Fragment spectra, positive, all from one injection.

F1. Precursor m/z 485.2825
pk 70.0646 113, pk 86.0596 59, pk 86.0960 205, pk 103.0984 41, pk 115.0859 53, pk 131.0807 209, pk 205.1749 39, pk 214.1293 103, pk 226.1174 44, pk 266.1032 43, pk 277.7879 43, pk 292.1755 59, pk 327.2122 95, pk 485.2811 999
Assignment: Unassigned. Retention time: 9.4 min. CE 35.

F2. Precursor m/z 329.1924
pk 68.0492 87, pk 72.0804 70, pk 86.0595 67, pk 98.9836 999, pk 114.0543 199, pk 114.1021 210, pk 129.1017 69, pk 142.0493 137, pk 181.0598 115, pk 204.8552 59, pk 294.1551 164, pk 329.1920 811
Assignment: Neutral losses: H2O + NH3 to 294.1551. Retention time: 9.3 min. CE 35.

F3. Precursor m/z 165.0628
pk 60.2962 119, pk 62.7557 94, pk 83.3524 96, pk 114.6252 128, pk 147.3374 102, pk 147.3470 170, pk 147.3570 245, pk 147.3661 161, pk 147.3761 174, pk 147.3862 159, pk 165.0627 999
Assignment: Ion formula probably C6H10N2NaO2+. A better scan would help confirm this. Some main peaks are unassigned, so the spectrum may be mixed. Retention time: 9.6 min. CE 35.

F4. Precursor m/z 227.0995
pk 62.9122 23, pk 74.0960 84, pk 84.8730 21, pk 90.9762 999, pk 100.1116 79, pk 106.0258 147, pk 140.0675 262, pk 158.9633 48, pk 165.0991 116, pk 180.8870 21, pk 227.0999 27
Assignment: Ion formula C8H16N2NaO4+; adduct and structure open. Another ion of the same compound would help confirm this. Some main peaks are unassigned, so the spectrum may be mixed. The spectrum may be mixed. Retention time: 9.6 min. CE 35.

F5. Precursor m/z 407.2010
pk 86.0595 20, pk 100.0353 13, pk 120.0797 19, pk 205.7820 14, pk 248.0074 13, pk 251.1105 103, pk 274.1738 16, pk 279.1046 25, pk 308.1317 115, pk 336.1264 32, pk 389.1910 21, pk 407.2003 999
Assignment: Neutral losses: H2O to 389.1910. Candidate ion formulas, none certain: C17H31N2O9+ 0.86. Top candidate: [M+H]+ of C17H30N2O9. Retention time: 9.6 min. CE 35.

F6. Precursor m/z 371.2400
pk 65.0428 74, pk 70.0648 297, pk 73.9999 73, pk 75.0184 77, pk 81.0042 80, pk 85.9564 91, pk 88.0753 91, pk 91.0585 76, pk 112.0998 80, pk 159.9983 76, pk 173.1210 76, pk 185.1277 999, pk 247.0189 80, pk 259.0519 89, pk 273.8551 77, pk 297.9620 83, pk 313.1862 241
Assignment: Not annotated. Retention time: 9.5 min. CE 35.

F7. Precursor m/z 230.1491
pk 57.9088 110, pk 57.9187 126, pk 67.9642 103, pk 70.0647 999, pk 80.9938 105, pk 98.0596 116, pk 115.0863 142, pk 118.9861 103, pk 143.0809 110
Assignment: Ion formula probably C10H20N3O3+. Retention time: 9.3 min. CE 35.

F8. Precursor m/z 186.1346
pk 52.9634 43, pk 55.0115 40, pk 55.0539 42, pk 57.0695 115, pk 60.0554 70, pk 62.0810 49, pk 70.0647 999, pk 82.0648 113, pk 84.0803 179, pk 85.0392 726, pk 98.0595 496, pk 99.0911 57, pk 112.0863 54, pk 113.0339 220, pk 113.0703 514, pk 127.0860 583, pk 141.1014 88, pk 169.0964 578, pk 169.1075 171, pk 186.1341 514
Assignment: Neutral losses: NH3 to 169.1075. C7H16N5O+; most likely C7H15N5O as [M+H]+. No structure assigned. Retention time: 9.7 min. CE 35.
Structure candidates for C7H15N5O [M+H]+, most likely first: NC(N)=NCCCC1NCNC1=O (in silico), p=0.11; something else, p=0.89

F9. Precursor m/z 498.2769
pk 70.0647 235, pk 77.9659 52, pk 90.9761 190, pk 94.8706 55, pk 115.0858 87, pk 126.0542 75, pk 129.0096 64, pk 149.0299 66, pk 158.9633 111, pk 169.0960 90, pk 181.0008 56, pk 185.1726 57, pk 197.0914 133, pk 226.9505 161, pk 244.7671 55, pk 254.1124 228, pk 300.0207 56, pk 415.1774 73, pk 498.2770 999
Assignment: No annotation. The spectrum may be mixed. Retention time: 9.4 min. CE 35.

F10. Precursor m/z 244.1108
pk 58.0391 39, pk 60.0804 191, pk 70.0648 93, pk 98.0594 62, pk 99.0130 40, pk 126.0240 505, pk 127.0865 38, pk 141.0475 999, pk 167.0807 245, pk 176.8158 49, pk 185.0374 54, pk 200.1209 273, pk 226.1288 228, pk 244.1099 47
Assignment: Fragment formulas: 200.1209 C9H18N3S+, 167.0807 C8H11N2O2+, 141.0475 C6H9N2S+. [M+H]+ of C10H17N3O2S, probably S-methyl-ergothioneine, CSc1ncc(CC(C(=O)[O-])[N+](C)(C)C)[nH]1. Likely class: Carboxylic acids and derivatives. The spectrum may be mixed. Retention time: 9.4 min. CE 35.
Structure candidates for C10H17N3O2S [M+H]+, most likely first: S-methyl-ergothioneine, CSc1ncc(CC(C(=O)[O-])[N+](C)(C)C)[nH]1, p=0.79; something else, p=0.21

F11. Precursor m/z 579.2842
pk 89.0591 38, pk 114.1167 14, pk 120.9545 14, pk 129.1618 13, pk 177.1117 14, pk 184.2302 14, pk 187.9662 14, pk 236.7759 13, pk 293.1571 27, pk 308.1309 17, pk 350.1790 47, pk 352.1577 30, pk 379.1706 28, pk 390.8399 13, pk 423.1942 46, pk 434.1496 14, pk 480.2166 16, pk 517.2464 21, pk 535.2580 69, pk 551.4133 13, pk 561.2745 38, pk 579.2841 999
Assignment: Unassigned. Retention time: 9.6 min. CE 35.

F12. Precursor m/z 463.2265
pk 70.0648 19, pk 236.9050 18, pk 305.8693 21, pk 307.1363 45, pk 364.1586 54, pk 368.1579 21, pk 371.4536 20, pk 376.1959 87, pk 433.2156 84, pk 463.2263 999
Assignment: Neutral losses: CH2O to 433.2156. Retention time: 9.3 min. CE 35.

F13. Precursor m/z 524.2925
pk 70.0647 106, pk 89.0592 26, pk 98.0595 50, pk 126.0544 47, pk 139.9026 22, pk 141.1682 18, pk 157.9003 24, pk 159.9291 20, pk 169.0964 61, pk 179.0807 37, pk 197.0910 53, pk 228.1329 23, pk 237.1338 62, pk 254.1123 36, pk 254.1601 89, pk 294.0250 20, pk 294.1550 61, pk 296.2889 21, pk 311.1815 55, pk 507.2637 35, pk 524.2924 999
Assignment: No annotation. Retention time: 9.4 min. CE 35.

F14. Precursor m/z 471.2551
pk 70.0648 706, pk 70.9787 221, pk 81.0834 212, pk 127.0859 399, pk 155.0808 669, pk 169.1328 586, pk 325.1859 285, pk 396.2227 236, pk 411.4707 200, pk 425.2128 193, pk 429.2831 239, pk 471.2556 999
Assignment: Neutral losses: C2H6O to 425.2128, C2H5NO2 to 396.2227. C20H35N6O7+; most likely C20H34N6O7 as [M+H]+. No structure assigned. Likely class: Polypeptides. A better scan would help confirm this. Retention time: 9.5 min. CE 35.

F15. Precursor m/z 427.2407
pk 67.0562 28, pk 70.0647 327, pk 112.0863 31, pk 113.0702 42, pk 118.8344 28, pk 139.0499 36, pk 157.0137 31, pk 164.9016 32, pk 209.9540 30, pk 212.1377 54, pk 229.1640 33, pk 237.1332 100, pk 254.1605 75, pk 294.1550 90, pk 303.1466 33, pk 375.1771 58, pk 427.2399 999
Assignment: Not annotated. Retention time: 9.5 min. CE 35.

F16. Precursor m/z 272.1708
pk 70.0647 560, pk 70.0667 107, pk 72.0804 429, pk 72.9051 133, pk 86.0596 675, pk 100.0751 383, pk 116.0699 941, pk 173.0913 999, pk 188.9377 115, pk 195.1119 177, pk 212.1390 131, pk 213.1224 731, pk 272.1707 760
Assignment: Peaks explained: 213.1224 C10H17N2O3+, 173.0913 C7H13N2O3+, 116.0699 C5H10NO2+. Ion formula probably C11H22N5O3+. Retention time: 9.4 min. CE 35.

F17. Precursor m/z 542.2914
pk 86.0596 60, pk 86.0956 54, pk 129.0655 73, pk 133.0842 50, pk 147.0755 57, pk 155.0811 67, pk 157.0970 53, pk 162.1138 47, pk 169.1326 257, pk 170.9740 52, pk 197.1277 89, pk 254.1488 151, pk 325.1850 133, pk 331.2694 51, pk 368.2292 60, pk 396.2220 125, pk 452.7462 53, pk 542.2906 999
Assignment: Not annotated. Retention time: 9.5 min. CE 35.

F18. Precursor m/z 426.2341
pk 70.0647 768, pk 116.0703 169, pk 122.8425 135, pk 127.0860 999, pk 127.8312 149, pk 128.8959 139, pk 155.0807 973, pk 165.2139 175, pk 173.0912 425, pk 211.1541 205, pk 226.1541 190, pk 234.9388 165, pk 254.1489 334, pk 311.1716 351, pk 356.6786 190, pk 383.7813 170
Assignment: No annotation. Retention time: 9.4 min. CE 35.

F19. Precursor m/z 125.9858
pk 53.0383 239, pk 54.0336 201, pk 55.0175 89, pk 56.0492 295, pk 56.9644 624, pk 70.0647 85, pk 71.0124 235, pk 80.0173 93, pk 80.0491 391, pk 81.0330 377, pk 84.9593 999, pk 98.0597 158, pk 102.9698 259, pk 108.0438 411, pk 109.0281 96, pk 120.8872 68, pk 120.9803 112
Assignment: Unassigned. The spectrum may be mixed. Retention time: 9.4 min. CE 35.

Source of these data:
Sample origin: Homo sapiens
Acquired on: Obitrap ID-X Tribrid
Material: tibial bone
Time: 834 days post-mortem
Method: HILIC, positive ESI, metabolomics
Clinical group: deceased body donor
Decomposition stage: Skeletonised
Dataset: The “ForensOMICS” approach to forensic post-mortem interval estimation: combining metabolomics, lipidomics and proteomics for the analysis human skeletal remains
